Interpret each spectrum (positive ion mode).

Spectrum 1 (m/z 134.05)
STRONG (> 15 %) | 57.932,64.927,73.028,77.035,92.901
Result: Likely inorganic or metal-containing ion. (p = 0.80). It comes off at 14.3 min.

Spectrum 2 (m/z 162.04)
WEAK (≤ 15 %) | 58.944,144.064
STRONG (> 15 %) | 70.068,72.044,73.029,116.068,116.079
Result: Not annotated. It comes off at 14.3 min.

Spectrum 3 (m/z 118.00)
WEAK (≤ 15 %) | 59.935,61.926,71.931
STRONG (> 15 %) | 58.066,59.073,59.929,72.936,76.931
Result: Likely inorganic or metal-containing ion. A better scan would help confirm this. (p = 0.78). It comes off at 14.3 min.

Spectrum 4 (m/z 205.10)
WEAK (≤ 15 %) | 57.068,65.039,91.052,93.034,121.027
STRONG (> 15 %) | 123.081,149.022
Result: Unknown. It comes off at 14.3 min.

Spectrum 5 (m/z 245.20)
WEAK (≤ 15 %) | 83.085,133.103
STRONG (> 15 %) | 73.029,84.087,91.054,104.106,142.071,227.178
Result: Likely inorganic or metal-containing ion. A better scan would help confirm this. (p = 0.78). It comes off at 14.3 min.

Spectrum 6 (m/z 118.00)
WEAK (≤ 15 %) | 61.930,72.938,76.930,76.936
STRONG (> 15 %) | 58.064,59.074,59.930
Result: Likely inorganic or metal-containing ion. A better scan would help confirm this. (p = 0.78). It comes off at 14.3 min.

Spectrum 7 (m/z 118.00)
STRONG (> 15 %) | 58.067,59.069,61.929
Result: Likely inorganic or metal-containing ion. A better scan would help confirm this. (p = 0.78). It comes off at 14.4 min.

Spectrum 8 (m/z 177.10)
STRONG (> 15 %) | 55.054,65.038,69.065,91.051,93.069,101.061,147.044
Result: Unassigned. It comes off at 14.4 min.

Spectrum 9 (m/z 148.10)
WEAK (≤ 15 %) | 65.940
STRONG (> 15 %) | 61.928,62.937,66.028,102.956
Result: Likely inorganic or metal-containing ion. A better scan would help confirm this. (p = 0.78). It comes off at 14.3 min.

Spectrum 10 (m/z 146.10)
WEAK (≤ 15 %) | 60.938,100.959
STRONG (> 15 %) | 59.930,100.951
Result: Likely inorganic or metal-containing ion. A better scan would help confirm this. (p = 0.78). It comes off at 14.4 min.

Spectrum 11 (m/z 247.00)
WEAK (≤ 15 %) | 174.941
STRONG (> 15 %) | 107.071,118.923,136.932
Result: Likely inorganic or metal-containing ion. A better scan would help confirm this. (p = 0.78). It comes off at 14.3 min.

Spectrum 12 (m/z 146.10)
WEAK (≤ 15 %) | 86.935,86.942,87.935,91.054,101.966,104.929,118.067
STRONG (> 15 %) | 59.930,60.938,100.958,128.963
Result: Likely inorganic or metal-containing ion. (p = 0.80). It comes off at 14.3 min.

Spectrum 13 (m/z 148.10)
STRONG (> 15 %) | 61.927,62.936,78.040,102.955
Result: Likely inorganic or metal-containing ion. A better scan would help confirm this. (p = 0.78). It comes off at 14.3 min.

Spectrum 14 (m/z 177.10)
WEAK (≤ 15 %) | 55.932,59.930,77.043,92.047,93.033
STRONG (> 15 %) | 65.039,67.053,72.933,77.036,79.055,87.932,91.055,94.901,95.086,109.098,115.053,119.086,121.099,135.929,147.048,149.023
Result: Unassigned. It comes off at 14.3 min.

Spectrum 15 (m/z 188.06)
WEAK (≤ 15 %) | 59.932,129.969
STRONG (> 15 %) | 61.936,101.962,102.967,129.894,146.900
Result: Likely inorganic or metal-containing ion. (p = 0.80). It comes off at 14.3 min.

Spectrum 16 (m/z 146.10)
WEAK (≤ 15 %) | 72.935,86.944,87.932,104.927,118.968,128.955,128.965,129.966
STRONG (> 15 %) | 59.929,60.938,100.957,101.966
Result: Likely inorganic or metal-containing ion. (p = 0.80). It comes off at 14.3 min.

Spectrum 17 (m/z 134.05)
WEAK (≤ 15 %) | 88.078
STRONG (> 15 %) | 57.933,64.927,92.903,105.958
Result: Likely inorganic or metal-containing ion. (p = 0.80). It comes off at 14.3 min.

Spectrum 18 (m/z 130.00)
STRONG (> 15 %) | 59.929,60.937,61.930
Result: Likely inorganic or metal-containing ion. A better scan would help confirm this. (p = 0.78). It comes off at 14.3 min.

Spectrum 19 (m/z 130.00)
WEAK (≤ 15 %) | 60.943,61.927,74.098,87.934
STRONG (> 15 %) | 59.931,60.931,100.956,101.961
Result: Likely inorganic or metal-containing ion. (p = 0.80). It comes off at 14.3 min.

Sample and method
Source: Mus musculus
MS platform: ABI Sciex 5600 TripleTOF
Study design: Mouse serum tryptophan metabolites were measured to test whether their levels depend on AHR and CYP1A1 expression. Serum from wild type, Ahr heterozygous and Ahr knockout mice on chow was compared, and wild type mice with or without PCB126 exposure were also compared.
Genotype: wild type
Treatment: untreated control
Material: serum
Sample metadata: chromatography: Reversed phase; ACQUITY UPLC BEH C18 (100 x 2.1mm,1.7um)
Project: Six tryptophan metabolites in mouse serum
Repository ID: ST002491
